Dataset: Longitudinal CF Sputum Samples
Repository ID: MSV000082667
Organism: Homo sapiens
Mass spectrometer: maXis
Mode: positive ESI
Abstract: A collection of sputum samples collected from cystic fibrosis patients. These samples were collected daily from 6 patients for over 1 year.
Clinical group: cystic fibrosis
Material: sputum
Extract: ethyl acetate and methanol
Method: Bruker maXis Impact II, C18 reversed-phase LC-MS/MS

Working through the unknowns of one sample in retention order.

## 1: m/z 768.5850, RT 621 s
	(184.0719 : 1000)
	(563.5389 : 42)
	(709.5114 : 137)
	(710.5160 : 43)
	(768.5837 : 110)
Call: Ion formula probably C44H83NO7P+. This scan alone may not settle the call.
Fragment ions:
- 709.5114 = C41H74O7P+ (C3H9N lost)
- 768.5837 = C44H83NO7P+ (precursor)

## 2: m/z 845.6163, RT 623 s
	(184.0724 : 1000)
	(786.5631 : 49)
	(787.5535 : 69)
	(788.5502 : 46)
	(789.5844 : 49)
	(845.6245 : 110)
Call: A weak lead: PC O-42:8, C50H86NO7P, [M+H]+. The selected precursor is its M+1 isotope peak.

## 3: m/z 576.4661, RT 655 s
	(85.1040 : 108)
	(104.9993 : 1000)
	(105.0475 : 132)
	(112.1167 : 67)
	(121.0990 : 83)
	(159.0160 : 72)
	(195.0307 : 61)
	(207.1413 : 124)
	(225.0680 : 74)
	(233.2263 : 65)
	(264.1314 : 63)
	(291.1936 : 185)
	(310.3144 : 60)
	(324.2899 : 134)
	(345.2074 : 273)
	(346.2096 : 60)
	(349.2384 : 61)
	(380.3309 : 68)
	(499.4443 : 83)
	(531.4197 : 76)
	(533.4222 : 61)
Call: Ion C32H66NO5S+, likely [M+NH4]+ of C32H62O5S; structure open. This scan alone may not settle the call.
Fragment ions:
- 104.9993 = C3H5O2S+
- 121.0990 = C9H13+
- 195.0307 = C6H11O5S+
- 207.1413 = C10H23O2S+
- 233.2263 = C17H29+
- 291.1936 = C18H27O3+
- 324.2899 = C20H38NO2+
- 349.2384 = C18H37O4S+
- 533.4222 = C30H61O5S+ (C2H5N lost)

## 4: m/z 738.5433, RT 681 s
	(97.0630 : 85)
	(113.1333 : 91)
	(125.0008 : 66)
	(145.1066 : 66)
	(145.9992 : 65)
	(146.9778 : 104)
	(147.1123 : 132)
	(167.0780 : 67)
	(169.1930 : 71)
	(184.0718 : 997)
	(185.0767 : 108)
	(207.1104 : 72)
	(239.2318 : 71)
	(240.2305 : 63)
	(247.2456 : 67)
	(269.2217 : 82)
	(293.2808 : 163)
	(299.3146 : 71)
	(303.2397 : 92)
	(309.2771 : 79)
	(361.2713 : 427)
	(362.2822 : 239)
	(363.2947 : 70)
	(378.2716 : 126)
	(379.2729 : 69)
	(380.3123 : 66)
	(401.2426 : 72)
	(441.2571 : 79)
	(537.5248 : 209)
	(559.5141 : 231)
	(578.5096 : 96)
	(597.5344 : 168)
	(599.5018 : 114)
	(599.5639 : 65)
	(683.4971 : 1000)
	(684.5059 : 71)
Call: Ion C42H77NO7P+, likely [M+H]+ of C42H76NO7P; structure open.
Fragment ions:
- 97.0630 = C6H9O+
- 145.9992 = C4H5NO3P+
- 169.1930 = C12H25+
- 240.2305 = C15H30NO+
- 293.2808 = C20H37O+
- 309.2771 = C20H37O2+
- 361.2713 = C23H37O3+
- 378.2716 = C19H41NO4P+
- 380.3123 = C23H42NO3+
- 559.5141 = C34H72O3P+
- 578.5096 = C36H68NO4+
- 597.5344 = C37H74O3P+
- 599.5018 = C39H67O4+
- 683.4971 = C39H72O7P+ (C3H5N lost)
- 684.5059 = C42H71NO4P+ (3 H2O lost)

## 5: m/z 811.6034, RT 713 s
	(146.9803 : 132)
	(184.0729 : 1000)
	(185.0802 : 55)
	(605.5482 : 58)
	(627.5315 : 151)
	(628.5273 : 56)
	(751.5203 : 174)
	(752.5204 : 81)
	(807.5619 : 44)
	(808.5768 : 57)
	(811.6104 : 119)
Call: Probably PC 38:4, C46H84NO8P, as [M+H]+. The selected precursor is its M+1 isotope peak.

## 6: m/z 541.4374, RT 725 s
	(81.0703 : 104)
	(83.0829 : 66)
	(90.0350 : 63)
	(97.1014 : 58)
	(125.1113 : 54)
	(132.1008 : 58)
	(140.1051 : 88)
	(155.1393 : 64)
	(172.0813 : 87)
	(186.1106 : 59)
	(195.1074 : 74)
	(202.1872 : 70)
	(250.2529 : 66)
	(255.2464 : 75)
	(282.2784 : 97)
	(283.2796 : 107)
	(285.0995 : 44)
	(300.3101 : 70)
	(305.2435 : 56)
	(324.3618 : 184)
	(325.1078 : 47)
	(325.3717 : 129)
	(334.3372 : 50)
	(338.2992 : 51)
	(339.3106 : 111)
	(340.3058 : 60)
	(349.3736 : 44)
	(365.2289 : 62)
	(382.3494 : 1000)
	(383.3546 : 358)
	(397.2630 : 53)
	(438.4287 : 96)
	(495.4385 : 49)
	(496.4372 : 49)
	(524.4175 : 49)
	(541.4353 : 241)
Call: Fragments with one fitting formula: 97.1014 C7H13+, 81.0703 C6H9+. No confident formula. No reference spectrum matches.

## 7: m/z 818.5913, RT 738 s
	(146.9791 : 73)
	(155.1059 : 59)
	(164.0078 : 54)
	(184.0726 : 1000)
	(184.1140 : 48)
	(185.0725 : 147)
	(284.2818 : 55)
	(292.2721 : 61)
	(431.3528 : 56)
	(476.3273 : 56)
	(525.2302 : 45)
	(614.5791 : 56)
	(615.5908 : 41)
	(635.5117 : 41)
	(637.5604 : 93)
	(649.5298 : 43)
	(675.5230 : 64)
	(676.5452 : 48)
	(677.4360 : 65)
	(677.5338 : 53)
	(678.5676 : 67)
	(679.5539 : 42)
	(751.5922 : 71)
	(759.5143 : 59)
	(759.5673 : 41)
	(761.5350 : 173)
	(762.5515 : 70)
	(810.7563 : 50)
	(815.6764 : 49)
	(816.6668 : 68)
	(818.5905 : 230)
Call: A weak lead: PC 36:2;O2, C44H84NO10P, [M+H]+.
Fragment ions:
- 155.1059 = C9H15O2+
- 635.5117 = C39H72O4P+
- 637.5604 = C40H78O3P+
- 649.5298 = C40H74O4P+
- 676.5452 = C41H74NO6+
- 677.4360 = C35H66O10P+
- 677.5338 = C41H73O7+
- 759.5143 = C41H76O10P+ (C3H9N lost)
- 818.5905 = C44H85NO10P+ (precursor)

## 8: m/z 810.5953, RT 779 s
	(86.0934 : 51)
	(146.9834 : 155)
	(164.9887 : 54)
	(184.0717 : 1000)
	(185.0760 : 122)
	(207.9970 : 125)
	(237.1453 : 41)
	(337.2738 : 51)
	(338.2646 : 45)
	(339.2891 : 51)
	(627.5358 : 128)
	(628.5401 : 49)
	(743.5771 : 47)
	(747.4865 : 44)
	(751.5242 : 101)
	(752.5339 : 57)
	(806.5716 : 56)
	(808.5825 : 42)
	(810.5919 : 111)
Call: Ion C46H85NO8P+, likely [M+H]+ of C46H84NO8P; structure open.
Fragment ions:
- 146.9834 = C4H4O4P+
- 237.1453 = C14H21O3+
- 338.2646 = C20H36NO3+
- 751.5242 = C43H76O8P+ (C3H9N lost)
- 810.5919 = C46H85NO8P+ (precursor)

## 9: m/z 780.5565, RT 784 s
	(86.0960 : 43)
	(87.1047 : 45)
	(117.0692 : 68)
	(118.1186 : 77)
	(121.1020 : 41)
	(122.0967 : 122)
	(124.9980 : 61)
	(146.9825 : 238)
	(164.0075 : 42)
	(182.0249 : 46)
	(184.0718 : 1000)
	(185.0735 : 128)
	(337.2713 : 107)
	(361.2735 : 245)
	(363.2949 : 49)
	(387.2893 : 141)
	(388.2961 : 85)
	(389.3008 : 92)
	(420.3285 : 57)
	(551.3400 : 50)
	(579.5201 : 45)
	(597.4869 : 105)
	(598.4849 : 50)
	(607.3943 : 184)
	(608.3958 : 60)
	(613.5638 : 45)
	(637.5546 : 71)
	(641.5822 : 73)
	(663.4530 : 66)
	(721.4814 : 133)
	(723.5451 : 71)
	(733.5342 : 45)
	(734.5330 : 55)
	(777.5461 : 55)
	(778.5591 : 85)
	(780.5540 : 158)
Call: Ion C44H79NO8P+, likely [M+H]+ of C44H78NO8P; structure open.
Fragment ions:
- 86.0960 = C5H12N+
- 117.0692 = C9H9+
- 122.0967 = C8H12N+
- 124.9980 = C2H6O4P+
- 146.9825 = C4H4O4P+
- 337.2713 = C21H37O3+
- 389.3008 = C25H41O3+
- 637.5546 = C43H73O3+
- 641.5822 = C43H77O3+
- 663.4530 = C42H64O4P+
- 780.5540 = C44H79NO8P+ (precursor)

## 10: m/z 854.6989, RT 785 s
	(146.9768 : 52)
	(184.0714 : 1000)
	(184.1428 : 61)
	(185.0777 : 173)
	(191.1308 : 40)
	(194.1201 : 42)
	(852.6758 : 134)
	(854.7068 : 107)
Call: Ion C50H97NO7P+, likely [M+H]+ of C50H96NO7P; structure open.
